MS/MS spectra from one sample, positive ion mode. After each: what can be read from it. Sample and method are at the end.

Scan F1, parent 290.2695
strong (>30%): 242.248 [C15H32NO+ (CH4O2 lost)] 290.268 [C16H36NO3+ (precursor)]
medium (5-30%): 88.076 [C4H10NO+] 118.086 [C5H12NO2+] 243.251 272.261
Interpretation: Best ion formula, uncertain: C16H36NO3+. Confidence 0.50. Retention time: 321 s.
Candidates for C16H36NO3 [M]+, with the chance of each: dodecyl-hydroxy-bis(2-hydroxyethyl)azanium, CCCCCCCCCCCC[N+](O)(CCO)CCO (43%); other (57%)

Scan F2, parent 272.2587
strong (>30%): 254.248 [C16H32NO+ (H2O lost)]
medium (5-30%): 86.060 [C4H8NO+] 100.076 [C5H10NO+] 255.253 256.265 272.258 [C16H34NO2+ (precursor)]
Interpretation: C16H34NO2+; most likely C16H33NO2 as [M+H]+. No structure assigned. Confidence 0.81. Retention time: 324 s.
Candidates for C16H33NO2 [M+H]+, with the chance of each: CCCCCCCCCCCCN1CCOC(O)C1 (in silico) (11%); other (89%)

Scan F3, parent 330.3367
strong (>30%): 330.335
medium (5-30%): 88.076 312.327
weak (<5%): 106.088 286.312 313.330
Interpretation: The ion is C20H44NO2+. Retention time: 389 s.

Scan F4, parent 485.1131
strong (>30%): 485.111 [C23H21F3N2NaO3S+ (precursor)]
weak (<5%): 90.978 [C3NaO2+] 158.964 216.921
Interpretation: Best ion formula, uncertain: C23H21F3N2NaO3S+. Another ion of the same compound would help confirm this. Confidence 0.85. Retention time: 460 s.

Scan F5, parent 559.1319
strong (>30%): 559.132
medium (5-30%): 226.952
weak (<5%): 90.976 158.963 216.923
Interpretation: Likely siloxane background ion. A better scan would help confirm this. Confidence 0.93. Retention time: 501 s.

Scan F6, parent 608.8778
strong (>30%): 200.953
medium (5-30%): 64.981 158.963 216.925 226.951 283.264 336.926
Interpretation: Likely inorganic or metal-containing ion. Confidence 0.80. Retention time: 523 s.

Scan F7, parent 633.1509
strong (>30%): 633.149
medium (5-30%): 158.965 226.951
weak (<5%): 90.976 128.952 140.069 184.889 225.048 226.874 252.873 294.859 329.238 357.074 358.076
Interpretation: Best ion formula, uncertain: C33H31Cl2N4O3S+. A better scan would help confirm this. Retention time: 534 s.

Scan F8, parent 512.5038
strong (>30%): 256.264 [C16H34NO+] 283.263 [C18H35O2+] 512.505 [C32H66NO3+ (precursor)]
medium (5-30%): 88.075 [C4H10NO+] 184.890 228.230 257.267 274.274 [C16H36NO2+] 284.267 311.298 510.345 510.843
weak (<5%): 252.877 255.232 [C16H31O2+]
Interpretation: The ion is C32H66NO3+. A better scan would help confirm this. Confidence 0.96. Retention time: 543 s.

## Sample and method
Instrument: impact
Sample metadata: run type: blank; method: C18 RP-UHPLC, positive mode, Bruker maXis Impact
Data set: SEED Sediment Samples Dec 2018
